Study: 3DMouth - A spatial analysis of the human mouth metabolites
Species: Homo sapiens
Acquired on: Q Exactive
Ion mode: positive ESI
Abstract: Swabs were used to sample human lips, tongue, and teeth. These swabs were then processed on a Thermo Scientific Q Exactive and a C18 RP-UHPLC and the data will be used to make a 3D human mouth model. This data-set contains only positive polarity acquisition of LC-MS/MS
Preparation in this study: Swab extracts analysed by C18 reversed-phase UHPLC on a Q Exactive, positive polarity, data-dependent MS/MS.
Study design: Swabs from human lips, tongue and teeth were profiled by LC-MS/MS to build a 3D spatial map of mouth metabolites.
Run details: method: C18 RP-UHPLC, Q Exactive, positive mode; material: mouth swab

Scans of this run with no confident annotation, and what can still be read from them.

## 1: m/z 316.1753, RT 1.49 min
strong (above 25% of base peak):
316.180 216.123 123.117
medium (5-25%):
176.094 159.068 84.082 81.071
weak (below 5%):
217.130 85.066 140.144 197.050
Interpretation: Ranked ion formulas (unconfirmed): C15H26NO6+, score 0.74. Assuming C15H26NO6+: main product ions: 216.123 C10H18NO4+, 176.094 C7H14NO4+, 140.144 C9H18N+, 123.117 C9H15+, 85.066 C5H9O+, 84.082 C5H10N+, 81.071 C6H9+.

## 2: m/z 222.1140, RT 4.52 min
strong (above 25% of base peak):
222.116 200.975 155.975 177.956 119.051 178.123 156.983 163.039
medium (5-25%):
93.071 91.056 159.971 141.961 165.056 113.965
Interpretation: Losses from the precursor: C5H7NO3 to 93.071. By mass alone: 93.071 C7H9+.

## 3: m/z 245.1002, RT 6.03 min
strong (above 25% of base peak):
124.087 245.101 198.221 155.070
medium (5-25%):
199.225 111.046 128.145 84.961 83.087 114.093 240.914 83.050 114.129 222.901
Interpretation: By mass alone: 83.087 C6H11+.

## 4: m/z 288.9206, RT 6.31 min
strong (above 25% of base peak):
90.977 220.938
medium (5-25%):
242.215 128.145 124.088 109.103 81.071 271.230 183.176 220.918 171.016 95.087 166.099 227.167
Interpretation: By mass alone: 81.071 C6H9+.

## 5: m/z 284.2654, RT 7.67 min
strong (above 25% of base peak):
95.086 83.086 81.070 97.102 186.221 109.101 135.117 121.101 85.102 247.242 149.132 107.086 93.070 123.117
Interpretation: Ion formula C18H35O2+; adduct and structure open. What was isolated is the M+1 isotope of that ion. Estimated probability 0.93.

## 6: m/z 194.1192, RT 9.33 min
strong (above 25% of base peak):
194.120 [C11H16NO2+ (precursor)] 136.087 111.093 112.087 135.044 [C8H7O2+ loss of C3H9N] 153.115 110.072 149.084 151.100 177.113 109.076 85.077 97.076 152.120
Interpretation: Tentative composition C11H16NO2+. Estimated probability 0.64.

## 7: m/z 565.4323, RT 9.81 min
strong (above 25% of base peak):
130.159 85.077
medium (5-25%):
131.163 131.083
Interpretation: By mass alone: 130.159 C8H20N+, 85.077 C4H9N2+.

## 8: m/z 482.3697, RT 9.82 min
strong (above 25% of base peak):
89.060 [C4H9O2+] 133.086 [C6H13O3+]
medium (5-25%):
283.180 85.103 [C6H13+] 437.353 [C23H49O7+ loss of CH3NO] 98.985 85.077 177.114 [C8H17O4+] 134.091 243.235 [C15H31O2+]
Interpretation: Ion C24H52NO8+, likely [M+NH4]+ of C24H48O8; structure open. Likely class: Carboxylic acids and derivatives. Estimated probability 0.83.

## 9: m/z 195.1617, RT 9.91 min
strong (above 25% of base peak):
110.072 [C5H8N3+ loss of C5H11N] 112.087 [C5H10N3+ loss of C5H9N] 151.100 [C7H11N4+ loss of C3H8] 111.092 [C6H11N2+ loss of C4H8N2] 138.102 [C7H12N3+ loss of C3H7N] 85.077 [C4H9N2+] 195.163 [C10H19N4+ (precursor)] 97.076 [C5H9N2+ loss of C5H10N2] 136.087 [C7H10N3+ loss of C3H9N] 153.115 [C7H13N4+ loss of C3H6] 179.132 [C9H15N4+ loss of CH4] 109.076 [C6H9N2+ loss of C4H10N2] 149.082 137.109 [C8H13N2+ loss of C2H6N2]
Interpretation: Tentative composition C10H19N4+. Estimated probability 0.81.

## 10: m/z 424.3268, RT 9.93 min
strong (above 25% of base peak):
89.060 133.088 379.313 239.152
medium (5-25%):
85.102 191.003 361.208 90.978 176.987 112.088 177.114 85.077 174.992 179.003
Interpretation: By mass alone: 89.060 C4H9O2+, 85.102 C6H13+, 85.077 C4H9N2+. Possible markers: 89.060 (polyethylene glycol unit).

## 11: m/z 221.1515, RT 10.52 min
strong (above 25% of base peak):
112.087 [C5H10N3+] 138.102 [C7H12N3+ loss of C3H5N3] 110.072 [C5H8N3+] 111.092 [C6H11N2+] 136.089 [C7H10N3+ loss of C3H7N3] 163.100 [C8H11N4+ loss of C2H6N2] 177.113 97.078 [C5H9N2+] 179.132 [C9H15N4+ loss of CH2N2] 221.155 124.087 [C6H10N3+ loss of C4H7N3] 83.061 [C4H7N2+] 151.100 [C7H11N4+ loss of C3H6N2] 164.120 [C9H14N3+ loss of CH3N3]
Interpretation: Ion C10H17N6+, likely [M+H]+ of C10H16N6; structure open. A better scan would help confirm this. Estimated probability 0.73.
